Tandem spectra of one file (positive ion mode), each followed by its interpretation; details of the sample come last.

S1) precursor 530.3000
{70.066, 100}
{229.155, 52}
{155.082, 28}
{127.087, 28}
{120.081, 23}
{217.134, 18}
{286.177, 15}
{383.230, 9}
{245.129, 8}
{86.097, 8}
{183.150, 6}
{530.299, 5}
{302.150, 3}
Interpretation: Tentatively CCC(C)C(NC(=O)C1CCCN1C(=O)CNC(=O)C1CCCN1C(=O)C(N)Cc1ccccc1)C(=O)O or a related isomer (C27H39N5O6, [M+H]+). (p = 0.53). RT 302 s.
Ranked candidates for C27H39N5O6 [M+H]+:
CCC(C)C(NC(=O)C1CCCN1C(=O)CNC(=O)C1CCCN1C(=O)C(N)Cc1ccccc1)C(=O)O, p=40%
CC(C)CC(NC(=O)C1CCCN1C(=O)CNC(=O)C1CCCN1C(=O)C(N)Cc1ccccc1)C(=O)O (in silico), p=4%
none of these, p=56%
Peaks:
70.066 = C4H8N+
86.097 = C5H12N+
120.081 = C8H10N+
127.087 = C6H11N2O+
155.082 = C7H11N2O2+
183.150 = C10H19N2O+
217.134 = C13H17N2O+
229.155 = C11H21N2O3+
245.129 = C14H17N2O2+
286.177 = C13H24N3O4+
383.230 = C18H31N4O5+
530.299 = C27H40N5O6+ (precursor)

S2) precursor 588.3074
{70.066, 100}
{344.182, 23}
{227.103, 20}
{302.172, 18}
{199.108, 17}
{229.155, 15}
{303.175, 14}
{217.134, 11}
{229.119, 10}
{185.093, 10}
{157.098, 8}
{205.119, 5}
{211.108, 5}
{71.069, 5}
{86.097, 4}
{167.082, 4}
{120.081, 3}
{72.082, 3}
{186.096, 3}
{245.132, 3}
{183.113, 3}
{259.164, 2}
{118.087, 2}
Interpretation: Ion formula probably C26H46N5O8S+. This scan alone may not settle the call. (p = 0.71). RT 304 s.
Peaks:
70.066 = C4H8N+
86.097 = C5H12N+
157.098 = C7H13N2O2+
167.082 = C8H11N2O2+
185.093 = C8H13N2O3+
199.108 = C9H15N2O3+
205.119 = C8H17N2O4+
211.108 = C10H15N2O3+
217.134 = C13H17N2O+
227.103 = C10H15N2O4+
229.119 = C10H17N2O4+
229.155 = C11H21N2O3+
302.172 = C13H24N3O5+
344.182 = C15H26N3O6+

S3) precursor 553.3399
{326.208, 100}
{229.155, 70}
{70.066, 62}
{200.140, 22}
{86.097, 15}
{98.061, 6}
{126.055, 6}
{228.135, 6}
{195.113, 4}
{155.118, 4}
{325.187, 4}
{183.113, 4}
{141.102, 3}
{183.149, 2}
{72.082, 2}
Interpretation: By mass alone: 126.055 C6H8NO2+, 98.061 C5H8NO+, 86.097 C5H12N+, 70.066 C4H8N+. Tentative formulas, best first: C31H45N4O5+ (100% of fragment height). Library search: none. RT 305 s.

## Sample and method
Organism or sample type: Bifidobacterium longum
Instrument: Q Exactive
Study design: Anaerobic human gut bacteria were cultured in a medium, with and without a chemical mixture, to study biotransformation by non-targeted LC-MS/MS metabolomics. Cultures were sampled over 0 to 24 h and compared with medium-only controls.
Time: 18 h
Strain: ATCC 15697
Extract: methanol-water 4:1
Treatment: no chemical mixture (control)
Method: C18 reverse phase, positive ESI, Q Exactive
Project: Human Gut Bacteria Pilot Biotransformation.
